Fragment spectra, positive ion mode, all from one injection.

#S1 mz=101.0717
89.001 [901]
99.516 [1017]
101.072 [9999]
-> Tentative composition C4H9N2O+. This scan alone may not settle the call. RT = 588 s

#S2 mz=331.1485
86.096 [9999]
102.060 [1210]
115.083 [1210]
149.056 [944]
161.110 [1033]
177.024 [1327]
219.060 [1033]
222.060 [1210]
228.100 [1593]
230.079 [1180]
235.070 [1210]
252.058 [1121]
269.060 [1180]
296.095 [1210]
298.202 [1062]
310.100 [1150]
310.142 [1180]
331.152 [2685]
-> Small ions: 86.096 C5H12N+. Possible markers: 86.096 (leucine or isoleucine immonium). No confident formula. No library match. RT = 174 s

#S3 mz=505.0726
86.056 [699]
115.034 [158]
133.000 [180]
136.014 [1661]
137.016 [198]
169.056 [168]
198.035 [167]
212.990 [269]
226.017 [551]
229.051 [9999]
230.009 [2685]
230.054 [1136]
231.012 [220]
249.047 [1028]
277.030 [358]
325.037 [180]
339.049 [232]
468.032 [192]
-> Tentative formulas, best first: C13H23N4O13P2+ (score 0.16, explains 89%). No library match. RT = 156 s

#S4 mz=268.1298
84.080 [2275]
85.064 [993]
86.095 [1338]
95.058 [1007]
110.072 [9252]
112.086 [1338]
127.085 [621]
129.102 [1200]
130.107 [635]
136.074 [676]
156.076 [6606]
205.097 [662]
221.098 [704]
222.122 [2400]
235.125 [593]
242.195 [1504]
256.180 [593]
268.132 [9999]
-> Small ions: 86.095 C5H12N+, 84.080 C5H10N+. Possible markers: 84.080 (lysine or pipecolate immonium). Tentative formulas, best first: C12H18N3O4+ (score 0.73, explains 70%). The first would be C12H17N3O4 as [M+H]+. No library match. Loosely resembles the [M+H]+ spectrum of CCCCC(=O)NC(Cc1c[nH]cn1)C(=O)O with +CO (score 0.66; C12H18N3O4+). RT = 85 s

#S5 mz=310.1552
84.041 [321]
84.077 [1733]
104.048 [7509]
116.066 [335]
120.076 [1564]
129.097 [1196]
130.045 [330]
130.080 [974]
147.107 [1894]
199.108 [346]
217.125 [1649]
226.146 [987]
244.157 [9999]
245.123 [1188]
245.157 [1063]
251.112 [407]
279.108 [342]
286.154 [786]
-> Tentative formulas, best first: C18H20N3O2+ (score 0.41, explains 41%). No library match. RT = 143 s

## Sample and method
Species named by the depositors: Homo sapiens
Mass spectrometer: maXis
Study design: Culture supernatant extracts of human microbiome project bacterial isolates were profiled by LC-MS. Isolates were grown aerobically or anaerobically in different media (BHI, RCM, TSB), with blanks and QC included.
Medium: tryptic soy broth
Setting: aerobic
Material: culture supernatant
Extract: SPE, 100% methanol elution
Strain: Streptococcus sobrinus W1703
Method: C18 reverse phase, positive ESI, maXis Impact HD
Title: HMP cultures full set
